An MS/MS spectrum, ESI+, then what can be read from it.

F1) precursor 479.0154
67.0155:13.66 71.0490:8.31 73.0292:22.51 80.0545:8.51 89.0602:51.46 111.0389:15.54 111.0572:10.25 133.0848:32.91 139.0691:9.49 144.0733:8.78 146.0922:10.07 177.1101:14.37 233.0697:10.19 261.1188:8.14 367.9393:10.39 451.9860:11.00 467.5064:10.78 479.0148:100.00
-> No annotation. Eluted at 761 s.

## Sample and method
Species: Mus musculus
Instrument: 6545 Q-TOF LC/MS
Study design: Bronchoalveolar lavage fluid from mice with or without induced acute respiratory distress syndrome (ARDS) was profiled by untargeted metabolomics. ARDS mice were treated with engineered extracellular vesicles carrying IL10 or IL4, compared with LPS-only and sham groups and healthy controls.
This injection: material: bronchoalveolar lavage fluid; treatment: sham (no EV treatment); health: ARDS model; extract: chloroform-methanol-water (1:3:1); latitude and longitude as deposited: 40.00 N, 83.02 W
Data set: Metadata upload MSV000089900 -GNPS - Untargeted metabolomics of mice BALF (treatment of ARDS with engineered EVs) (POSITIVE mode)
